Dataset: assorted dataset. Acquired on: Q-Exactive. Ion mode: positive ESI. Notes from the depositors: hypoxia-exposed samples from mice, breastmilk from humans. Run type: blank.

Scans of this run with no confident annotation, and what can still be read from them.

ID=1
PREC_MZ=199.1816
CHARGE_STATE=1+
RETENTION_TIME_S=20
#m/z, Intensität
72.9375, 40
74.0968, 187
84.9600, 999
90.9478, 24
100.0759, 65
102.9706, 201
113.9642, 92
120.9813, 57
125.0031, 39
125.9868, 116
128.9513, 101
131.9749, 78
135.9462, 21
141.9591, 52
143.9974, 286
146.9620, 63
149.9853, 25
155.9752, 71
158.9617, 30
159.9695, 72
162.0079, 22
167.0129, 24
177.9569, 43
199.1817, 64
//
Best ion formula, uncertain: C11H23N2O+. The call may need more than this one scan. Some main peaks are unassigned, so the spectrum may be mixed.

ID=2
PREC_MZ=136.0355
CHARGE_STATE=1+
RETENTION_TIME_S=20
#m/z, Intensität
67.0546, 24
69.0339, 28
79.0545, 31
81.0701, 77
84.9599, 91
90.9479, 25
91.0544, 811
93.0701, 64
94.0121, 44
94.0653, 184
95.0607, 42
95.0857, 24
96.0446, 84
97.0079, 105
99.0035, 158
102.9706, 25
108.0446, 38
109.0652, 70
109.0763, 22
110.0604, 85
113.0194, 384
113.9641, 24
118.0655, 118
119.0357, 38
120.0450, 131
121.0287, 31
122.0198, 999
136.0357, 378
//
By mass alone: 91.0544 C7H7+. Often a marker: 91.0544 (benzyl or tropylium); isomers are possible.

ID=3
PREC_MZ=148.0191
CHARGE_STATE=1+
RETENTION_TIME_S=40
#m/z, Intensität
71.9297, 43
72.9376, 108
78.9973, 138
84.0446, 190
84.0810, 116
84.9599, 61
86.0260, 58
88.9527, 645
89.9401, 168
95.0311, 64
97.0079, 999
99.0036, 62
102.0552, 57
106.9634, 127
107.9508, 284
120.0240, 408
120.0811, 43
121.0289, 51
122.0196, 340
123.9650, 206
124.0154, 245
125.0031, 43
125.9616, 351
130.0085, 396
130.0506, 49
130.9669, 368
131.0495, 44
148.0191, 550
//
Neutral losses: H2O to 130.0085, CO to 120.0240.

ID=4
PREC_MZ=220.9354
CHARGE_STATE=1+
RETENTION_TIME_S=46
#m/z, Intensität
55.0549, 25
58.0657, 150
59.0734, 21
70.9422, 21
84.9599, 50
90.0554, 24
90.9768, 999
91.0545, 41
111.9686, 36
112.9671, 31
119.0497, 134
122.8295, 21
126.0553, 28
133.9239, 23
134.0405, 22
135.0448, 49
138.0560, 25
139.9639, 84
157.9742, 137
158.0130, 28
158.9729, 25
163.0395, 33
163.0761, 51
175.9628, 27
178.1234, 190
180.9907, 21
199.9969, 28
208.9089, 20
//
Likely inorganic or metal-containing ion. Confidence 0.80.

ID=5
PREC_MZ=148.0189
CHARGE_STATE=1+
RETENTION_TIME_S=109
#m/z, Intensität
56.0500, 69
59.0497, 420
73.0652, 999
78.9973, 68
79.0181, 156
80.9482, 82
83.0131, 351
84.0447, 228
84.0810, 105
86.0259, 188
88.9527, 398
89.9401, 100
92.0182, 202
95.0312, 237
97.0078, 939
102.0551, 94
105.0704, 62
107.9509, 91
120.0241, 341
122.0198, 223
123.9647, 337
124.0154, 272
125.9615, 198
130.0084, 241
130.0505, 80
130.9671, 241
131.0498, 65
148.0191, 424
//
Neutral losses: H2O to 130.0084, CO to 120.0241. By mass alone: 56.0500 C3H6N+.

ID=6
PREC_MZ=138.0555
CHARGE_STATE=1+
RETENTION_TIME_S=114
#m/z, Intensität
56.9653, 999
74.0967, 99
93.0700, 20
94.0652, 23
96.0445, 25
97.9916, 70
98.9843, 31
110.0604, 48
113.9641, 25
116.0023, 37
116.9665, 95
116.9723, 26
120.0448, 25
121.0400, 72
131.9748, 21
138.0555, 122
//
Best ion formula, uncertain: C7H8NO2+. May be an in-source fragment. Some main peaks are unassigned, so the spectrum may be mixed.

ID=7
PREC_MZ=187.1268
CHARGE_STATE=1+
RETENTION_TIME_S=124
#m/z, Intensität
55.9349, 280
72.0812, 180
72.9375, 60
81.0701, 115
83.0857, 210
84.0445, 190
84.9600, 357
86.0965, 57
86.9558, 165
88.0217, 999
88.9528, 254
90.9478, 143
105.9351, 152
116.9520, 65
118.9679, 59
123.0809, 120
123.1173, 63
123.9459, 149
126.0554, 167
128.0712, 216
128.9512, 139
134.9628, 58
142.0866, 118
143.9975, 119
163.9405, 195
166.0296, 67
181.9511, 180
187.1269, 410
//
Best ion formula, uncertain: C9H19N2S+. The call may need more than this one scan. Some main peaks are unassigned, so the spectrum may be mixed.

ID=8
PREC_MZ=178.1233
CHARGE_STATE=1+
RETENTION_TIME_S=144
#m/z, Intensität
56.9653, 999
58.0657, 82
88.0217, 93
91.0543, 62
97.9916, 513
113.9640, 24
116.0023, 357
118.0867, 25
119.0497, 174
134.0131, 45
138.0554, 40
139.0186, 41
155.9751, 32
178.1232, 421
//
Best ion formula, uncertain: C11H16NO+. The call may need more than this one scan. Some main peaks are unassigned, so the spectrum may be mixed.

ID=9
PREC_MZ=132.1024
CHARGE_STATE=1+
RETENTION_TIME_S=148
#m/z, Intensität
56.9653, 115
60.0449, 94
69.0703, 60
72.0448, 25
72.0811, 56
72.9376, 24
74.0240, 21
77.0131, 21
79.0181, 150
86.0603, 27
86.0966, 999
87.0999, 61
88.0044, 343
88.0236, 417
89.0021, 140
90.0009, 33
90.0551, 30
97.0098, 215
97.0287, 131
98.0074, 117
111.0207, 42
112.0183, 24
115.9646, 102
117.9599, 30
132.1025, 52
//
Ion C6H14NO2+, likely [M+H]+ of C6H13NO2; structure open. Some main peaks are unassigned, so the spectrum may be mixed.

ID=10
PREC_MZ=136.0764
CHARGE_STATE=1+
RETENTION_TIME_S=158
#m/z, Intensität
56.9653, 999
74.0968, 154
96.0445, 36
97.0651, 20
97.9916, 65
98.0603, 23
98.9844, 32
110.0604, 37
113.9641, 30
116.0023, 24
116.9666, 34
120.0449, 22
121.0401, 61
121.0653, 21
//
Ion formula C8H10NO+; adduct and structure open. This scan alone may not settle the call. Some main peaks are unassigned, so the spectrum may be mixed.

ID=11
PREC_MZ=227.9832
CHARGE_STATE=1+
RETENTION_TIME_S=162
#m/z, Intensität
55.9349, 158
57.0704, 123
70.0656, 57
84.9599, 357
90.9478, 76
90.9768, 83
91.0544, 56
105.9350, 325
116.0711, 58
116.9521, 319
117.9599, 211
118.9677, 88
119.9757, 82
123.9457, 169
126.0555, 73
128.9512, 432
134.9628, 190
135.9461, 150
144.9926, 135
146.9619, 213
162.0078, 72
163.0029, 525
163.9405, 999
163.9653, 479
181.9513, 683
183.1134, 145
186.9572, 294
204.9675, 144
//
Likely inorganic or metal-containing ion. Confidence 0.80.

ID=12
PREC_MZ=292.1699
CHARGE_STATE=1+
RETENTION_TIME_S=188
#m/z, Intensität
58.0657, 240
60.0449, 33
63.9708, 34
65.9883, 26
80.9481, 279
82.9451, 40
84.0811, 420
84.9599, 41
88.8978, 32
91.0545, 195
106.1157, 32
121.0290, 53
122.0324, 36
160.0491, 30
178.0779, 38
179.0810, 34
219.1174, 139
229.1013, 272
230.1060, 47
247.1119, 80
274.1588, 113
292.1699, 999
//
Neutral losses: H2O to 274.1588, C2H7N to 247.1119. By mass alone: 91.0545 C7H7+, 84.0811 C5H10N+, 60.0449 C2H6NO+, 58.0657 C3H8N+. Often a marker: 91.0545 (benzyl or tropylium), 84.0811 (lysine or pipecolate immonium); isomers are possible.

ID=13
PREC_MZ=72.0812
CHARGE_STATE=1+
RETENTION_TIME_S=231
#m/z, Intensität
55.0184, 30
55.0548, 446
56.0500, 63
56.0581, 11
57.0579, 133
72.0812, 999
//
Ion C4H10N+, likely [M+H]+ of C4H9N; structure open. Confidence 0.87.
Annotated peaks: m/z 72.0812 precursor; m/z 56.0500 C3H6N+ (CH4 lost); m/z 55.0548 C4H7+ (NH3 lost)

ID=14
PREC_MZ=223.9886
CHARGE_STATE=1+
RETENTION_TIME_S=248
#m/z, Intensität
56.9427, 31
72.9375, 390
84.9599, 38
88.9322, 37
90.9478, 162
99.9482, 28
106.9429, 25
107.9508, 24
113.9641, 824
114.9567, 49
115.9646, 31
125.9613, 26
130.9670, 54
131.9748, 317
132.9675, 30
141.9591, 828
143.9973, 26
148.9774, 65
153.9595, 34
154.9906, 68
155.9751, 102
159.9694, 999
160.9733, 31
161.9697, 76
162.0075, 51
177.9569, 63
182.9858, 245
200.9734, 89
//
Likely inorganic or metal-containing ion. Confidence 0.80.

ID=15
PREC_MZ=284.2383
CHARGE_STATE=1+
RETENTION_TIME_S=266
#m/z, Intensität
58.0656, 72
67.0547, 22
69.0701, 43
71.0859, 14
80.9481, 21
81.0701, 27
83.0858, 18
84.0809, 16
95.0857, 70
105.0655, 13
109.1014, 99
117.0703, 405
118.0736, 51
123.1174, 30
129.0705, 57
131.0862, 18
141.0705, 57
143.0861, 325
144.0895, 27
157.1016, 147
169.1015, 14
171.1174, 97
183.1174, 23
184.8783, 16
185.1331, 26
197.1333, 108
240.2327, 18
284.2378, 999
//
Ion C20H30N+, likely [M+H]+ of C20H29N; structure open. Confidence 0.90.
Candidates for C20H29N [M+H]+, with the chance of each: CN(C)CCC=C1c2ccccc2CCC2CCCCC12, p=0.28; something else, p=0.72
Annotated peaks: m/z 284.2378 precursor; m/z 197.1333 C15H17+ (C5H13N lost); m/z 185.1331 C14H17+ (C6H13N lost); m/z 183.1174 C14H15+; m/z 171.1174 C13H15+; m/z 157.1016 C12H13+; m/z 143.0861 C11H11+; m/z 141.0705 C11H9+; m/z 131.0862 C10H11+; m/z 129.0705 C10H9+; m/z 123.1174 C9H15+; m/z 117.0703 C9H9+; m/z 109.1014 C8H13+; m/z 95.0857 C7H11+; m/z 83.0858 C6H11+; m/z 81.0701 C6H9+; m/z 69.0701 C5H9+; m/z 67.0547 C5H7+; m/z 58.0656 C3H8N+

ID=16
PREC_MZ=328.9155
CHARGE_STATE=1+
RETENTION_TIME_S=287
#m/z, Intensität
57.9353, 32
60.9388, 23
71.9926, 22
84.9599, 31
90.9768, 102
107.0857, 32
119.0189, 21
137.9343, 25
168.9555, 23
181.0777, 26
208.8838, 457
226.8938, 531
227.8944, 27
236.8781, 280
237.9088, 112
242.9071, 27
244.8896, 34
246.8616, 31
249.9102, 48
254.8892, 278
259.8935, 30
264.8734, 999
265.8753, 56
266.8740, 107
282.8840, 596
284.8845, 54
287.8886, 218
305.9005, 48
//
Likely inorganic or metal-containing ion. Confidence 0.80.

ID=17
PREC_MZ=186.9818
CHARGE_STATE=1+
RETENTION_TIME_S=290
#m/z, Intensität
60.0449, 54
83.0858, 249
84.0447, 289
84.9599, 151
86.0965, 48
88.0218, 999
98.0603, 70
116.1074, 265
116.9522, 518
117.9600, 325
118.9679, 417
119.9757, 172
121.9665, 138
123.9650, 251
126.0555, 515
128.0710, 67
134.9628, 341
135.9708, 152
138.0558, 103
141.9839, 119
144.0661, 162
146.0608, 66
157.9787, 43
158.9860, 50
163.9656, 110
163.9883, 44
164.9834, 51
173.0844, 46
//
Not annotated.

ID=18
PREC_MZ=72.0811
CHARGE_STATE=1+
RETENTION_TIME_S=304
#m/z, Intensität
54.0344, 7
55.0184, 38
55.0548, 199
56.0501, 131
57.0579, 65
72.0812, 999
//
Ion C4H10N+, likely [M+H]+ of C4H9N; structure open. Confidence 0.91.
Candidates for C4H9N [M+H]+, with the chance of each: Pyrrolidine, C1CCNC1, p=0.26; 3-Buten-1-amine, C=CCCN, p=0.08; cyclopropyl(methanidyl)azanium, [CH2-][NH2+]C1CC1, p=0.03; something else, p=0.63
Annotated peaks: m/z 72.0812 precursor; m/z 56.0501 C3H6N+ (CH4 lost); m/z 55.0548 C4H7+ (NH3 lost)

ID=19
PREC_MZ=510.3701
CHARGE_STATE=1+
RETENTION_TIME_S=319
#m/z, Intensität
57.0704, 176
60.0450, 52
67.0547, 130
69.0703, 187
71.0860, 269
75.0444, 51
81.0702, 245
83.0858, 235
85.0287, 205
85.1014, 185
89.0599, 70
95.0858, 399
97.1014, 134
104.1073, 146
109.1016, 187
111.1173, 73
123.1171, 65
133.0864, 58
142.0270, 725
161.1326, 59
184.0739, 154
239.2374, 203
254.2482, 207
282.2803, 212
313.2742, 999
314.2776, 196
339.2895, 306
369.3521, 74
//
Best ion formula, uncertain: C29H53NO4P+. Confidence 0.80.
Annotated peaks: m/z 369.3521 C27H45+; m/z 282.2803 C18H36NO+; m/z 254.2482 C16H32NO+; m/z 239.2374 C16H31O+; m/z 184.0739 C5H15NO4P+; m/z 161.1326 C12H17+; m/z 142.0270 C2H9NO4P+; m/z 123.1171 C9H15+; m/z 111.1173 C8H15+; m/z 109.1016 C8H13+; m/z 104.1073 C5H14NO+; m/z 97.1014 C7H13+; m/z 95.0858 C7H11+; m/z 85.1014 C6H13+; m/z 83.0858 C6H11+; m/z 81.0702 C6H9+; m/z 71.0860 C5H11+; m/z 69.0703 C5H9+; m/z 67.0547 C5H7+; m/z 60.0450 C2H6NO+; m/z 57.0704 C4H9+
